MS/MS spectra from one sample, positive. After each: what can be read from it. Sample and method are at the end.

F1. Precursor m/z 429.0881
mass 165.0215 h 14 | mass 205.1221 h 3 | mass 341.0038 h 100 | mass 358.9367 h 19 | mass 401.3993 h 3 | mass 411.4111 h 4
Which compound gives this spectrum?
Reads as siloxane background ion. This scan alone may not settle the call. Estimated probability 0.93. Elutes at 981 s.

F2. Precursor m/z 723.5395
mass 146.9819 h 12 assignment C2H5NaO4P+ | mass 540.4752 h 100 | mass 664.4677 h 43 assignment C36H68NNaO6P+ | mass 723.5424 h 5 assignment C39H77N2NaO6P+ precursor
Annotation?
Tentatively the lipid SM 34:2;O2 (C39H77N2O6P, [M+Na]+). Estimated probability 0.55. Elutes at 983 s.

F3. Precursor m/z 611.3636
mass 443.1774 h 12 assignment C28H28O3P+ | mass 499.2394 h 100 assignment C32H36O3P+ | mass 555.3022 h 26 assignment C36H44O3P+
Which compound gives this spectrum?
Best ion formula, uncertain: C40H52O3P+. Class: Benzene and substituted derivatives. Estimated probability 0.66. Elutes at 985 s.
Structure candidates for C40H51O3P [M+H]+, most likely first: CC(C)(C)c1ccc(OP(Oc2ccc(-c3ccccc3)cc2)Oc2ccc(C(C)(C)C)cc2C(C)(C)C)c(C(C)(C)C)c1 (in silico): 10%; something else: 90%

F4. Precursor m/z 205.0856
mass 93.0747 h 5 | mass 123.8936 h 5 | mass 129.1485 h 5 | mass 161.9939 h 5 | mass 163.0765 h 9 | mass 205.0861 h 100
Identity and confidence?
Best ion formula, uncertain: C12H13O3+. This scan alone may not settle the call. Elutes at 992 s.

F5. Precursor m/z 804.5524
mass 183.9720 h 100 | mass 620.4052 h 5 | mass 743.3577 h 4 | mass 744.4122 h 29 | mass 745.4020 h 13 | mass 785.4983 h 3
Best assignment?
Ion formula C46H79NO8P+; adduct and structure open. This scan alone may not settle the call. Much of the strong signal is not assigned to this ion. Elutes at 996 s.

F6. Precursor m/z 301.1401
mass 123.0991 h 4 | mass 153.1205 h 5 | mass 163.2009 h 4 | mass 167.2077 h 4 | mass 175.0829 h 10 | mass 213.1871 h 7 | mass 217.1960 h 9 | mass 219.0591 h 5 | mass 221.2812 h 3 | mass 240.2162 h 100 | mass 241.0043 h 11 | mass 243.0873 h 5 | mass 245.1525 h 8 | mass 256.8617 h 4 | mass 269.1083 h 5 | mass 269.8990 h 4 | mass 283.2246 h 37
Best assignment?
Ion formula C16H22NaO4+; adduct and structure open. Another ion of the same compound would help confirm this. Elutes at 1008 s.

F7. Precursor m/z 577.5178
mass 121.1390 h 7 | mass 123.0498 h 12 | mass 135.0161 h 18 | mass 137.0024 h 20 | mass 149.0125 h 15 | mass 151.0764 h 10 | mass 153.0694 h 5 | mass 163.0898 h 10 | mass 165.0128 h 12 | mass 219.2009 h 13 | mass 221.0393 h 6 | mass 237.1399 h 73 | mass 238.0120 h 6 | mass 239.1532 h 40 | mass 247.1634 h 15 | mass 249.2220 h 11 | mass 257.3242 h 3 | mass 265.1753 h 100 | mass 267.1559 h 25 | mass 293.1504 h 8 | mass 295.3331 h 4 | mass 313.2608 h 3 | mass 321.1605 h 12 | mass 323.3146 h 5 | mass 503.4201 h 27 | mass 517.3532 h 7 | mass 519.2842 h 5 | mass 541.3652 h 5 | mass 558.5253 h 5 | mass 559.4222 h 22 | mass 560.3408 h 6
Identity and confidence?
Ion formula C37H69O4+; adduct and structure open. This scan alone may not settle the call. Much of the strong signal is not assigned to this ion. Elutes at 1011 s.

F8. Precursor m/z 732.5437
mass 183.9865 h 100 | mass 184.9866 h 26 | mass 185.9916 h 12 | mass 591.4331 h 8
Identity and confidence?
Best ion formula, uncertain: C40H77NO8P+. The selected precursor is its M+2 isotope peak. Elutes at 1014 s.

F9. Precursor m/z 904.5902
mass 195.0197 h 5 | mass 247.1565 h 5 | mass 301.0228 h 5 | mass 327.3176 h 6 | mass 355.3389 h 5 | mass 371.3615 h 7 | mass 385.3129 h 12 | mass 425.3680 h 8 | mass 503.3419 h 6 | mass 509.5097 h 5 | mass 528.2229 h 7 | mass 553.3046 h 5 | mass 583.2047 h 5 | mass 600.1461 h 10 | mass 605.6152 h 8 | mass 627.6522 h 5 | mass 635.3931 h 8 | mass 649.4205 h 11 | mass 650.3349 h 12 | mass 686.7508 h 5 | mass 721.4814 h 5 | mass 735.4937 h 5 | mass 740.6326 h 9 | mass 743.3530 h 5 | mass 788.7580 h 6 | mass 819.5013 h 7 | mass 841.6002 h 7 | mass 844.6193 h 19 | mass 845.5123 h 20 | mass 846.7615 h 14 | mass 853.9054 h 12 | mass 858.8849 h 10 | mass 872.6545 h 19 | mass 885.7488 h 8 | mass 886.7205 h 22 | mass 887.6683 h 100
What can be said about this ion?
Best ion formula, uncertain: C47H87NO13P+. Much of the strong signal is not assigned to this ion. Elutes at 1018 s.

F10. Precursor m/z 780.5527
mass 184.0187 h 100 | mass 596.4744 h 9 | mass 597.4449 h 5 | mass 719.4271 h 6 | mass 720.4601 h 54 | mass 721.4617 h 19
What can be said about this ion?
Ion formula C44H79NO8P+; adduct and structure open. Much of the strong signal is not assigned to this ion. Elutes at 1020 s.

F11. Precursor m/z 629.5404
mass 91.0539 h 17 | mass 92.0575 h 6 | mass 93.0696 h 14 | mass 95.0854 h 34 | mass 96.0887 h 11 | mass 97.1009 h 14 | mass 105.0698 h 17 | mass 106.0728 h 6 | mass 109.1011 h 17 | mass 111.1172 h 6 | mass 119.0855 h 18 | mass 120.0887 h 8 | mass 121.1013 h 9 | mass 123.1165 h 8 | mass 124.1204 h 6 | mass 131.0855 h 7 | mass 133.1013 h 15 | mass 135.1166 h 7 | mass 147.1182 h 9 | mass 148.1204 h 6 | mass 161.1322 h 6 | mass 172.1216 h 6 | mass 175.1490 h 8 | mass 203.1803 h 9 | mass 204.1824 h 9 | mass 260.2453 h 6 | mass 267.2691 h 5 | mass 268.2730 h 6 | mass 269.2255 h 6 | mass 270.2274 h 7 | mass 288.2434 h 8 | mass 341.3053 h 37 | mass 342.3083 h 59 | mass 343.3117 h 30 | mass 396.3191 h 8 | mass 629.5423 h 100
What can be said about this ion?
Best ion formula, uncertain: C41H71O4+. Class: Glycerolipids. The selected precursor is its M+2 isotope peak. Estimated probability 0.84. Elutes at 1023 s.

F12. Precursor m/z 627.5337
mass 91.0540 h 19 assignment C7H7+ | mass 93.0696 h 13 assignment C7H9+ | mass 95.0853 h 32 assignment C7H11+ | mass 97.1010 h 11 assignment C7H13+ | mass 105.0699 h 19 assignment C8H9+ | mass 107.0854 h 8 assignment C8H11+ | mass 109.1011 h 18 assignment C8H13+ | mass 111.1168 h 6 assignment C8H15+ | mass 117.0699 h 6 assignment C9H9+ | mass 119.0856 h 24 assignment C9H11+ | mass 121.1012 h 10 assignment C9H13+ | mass 123.1169 h 11 assignment C9H15+ | mass 131.0856 h 10 assignment C10H11+ | mass 133.1013 h 19 assignment C10H13+ | mass 135.1171 h 5 assignment C10H15+ | mass 137.1326 h 4 assignment C10H17+ | mass 143.0855 h 3 | mass 145.1012 h 5 assignment C11H13+ | mass 147.1169 h 8 assignment C11H15+ | mass 157.1017 h 4 assignment C12H13+ | mass 159.1168 h 4 | mass 161.1326 h 5 assignment C12H17+ | mass 171.1169 h 6 assignment C13H15+ | mass 175.1485 h 4 assignment C13H19+ | mass 185.1321 h 3 | mass 189.1646 h 3 | mass 203.1796 h 22 assignment C15H23+ | mass 267.2682 h 7 assignment C18H35O+ | mass 269.2267 h 5 assignment C20H29+ | mass 341.3051 h 100 assignment C21H41O3+ | mass 395.3156 h 10 assignment C24H43O4+ | mass 627.5351 h 44 assignment C41H71O4+ precursor
Which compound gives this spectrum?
Best ion formula, uncertain: C41H71O4+. Elutes at 1024 s.

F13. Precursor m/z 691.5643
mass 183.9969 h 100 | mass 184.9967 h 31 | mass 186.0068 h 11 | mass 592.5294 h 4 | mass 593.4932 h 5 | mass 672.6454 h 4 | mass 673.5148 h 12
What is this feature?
Reads as inorganic or metal-containing ion. This scan alone may not settle the call. Estimated probability 0.70. Elutes at 1028 s.

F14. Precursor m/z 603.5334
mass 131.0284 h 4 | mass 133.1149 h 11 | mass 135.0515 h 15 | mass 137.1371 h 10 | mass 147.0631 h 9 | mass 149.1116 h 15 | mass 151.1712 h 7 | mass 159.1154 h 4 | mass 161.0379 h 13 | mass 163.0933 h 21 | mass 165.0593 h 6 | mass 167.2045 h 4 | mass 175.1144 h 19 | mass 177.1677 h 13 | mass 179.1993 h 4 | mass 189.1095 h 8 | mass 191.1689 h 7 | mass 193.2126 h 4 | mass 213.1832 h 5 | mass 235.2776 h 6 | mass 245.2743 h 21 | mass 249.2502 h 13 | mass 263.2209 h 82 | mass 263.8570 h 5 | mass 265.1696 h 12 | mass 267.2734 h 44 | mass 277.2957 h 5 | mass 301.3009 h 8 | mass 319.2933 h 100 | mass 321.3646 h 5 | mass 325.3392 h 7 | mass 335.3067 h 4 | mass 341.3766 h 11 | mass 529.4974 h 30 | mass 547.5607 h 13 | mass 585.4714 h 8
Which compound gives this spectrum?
Best ion formula, uncertain: C39H71O4+. Much of the strong signal is not assigned to this ion. Elutes at 1033 s.

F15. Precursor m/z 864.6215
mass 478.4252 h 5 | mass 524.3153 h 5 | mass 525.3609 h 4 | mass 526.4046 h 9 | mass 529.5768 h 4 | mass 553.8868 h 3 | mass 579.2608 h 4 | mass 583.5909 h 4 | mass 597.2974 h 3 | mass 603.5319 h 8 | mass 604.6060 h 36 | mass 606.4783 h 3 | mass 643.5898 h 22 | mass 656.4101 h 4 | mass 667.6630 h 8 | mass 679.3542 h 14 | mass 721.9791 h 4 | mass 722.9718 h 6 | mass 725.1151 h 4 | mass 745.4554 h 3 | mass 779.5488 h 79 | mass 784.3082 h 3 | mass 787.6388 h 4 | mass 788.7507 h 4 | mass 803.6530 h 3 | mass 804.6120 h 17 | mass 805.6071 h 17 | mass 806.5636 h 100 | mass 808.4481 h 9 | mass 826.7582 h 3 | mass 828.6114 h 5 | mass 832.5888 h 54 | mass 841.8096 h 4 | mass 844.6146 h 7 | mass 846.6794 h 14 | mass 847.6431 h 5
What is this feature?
Best ion formula, uncertain: C46H90NO11S+. Elutes at 1038 s.

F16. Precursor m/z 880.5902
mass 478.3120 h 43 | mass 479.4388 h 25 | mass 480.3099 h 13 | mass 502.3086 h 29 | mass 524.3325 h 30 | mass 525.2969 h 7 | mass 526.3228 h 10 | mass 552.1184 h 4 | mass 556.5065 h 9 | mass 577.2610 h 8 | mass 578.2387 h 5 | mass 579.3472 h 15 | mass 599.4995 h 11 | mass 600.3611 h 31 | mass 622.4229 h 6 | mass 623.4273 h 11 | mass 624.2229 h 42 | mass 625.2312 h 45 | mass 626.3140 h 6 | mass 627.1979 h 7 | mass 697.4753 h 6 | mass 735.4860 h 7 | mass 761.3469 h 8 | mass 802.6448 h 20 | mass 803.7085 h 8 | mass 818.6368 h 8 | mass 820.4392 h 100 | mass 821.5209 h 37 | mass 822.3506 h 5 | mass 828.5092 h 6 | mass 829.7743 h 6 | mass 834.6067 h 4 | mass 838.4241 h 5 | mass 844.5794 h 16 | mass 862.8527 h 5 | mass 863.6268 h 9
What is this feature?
Best ion formula, uncertain: C45H87NO13P+. This scan alone may not settle the call. Elutes at 1039 s.

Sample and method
Mass spectrometer: LTQ Velos ETD
Study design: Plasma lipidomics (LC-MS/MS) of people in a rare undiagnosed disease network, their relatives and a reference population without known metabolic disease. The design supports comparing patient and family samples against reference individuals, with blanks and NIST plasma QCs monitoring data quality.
Method: LC-MS/MS lipidomics positive mode
Run type: pooled QC
Study: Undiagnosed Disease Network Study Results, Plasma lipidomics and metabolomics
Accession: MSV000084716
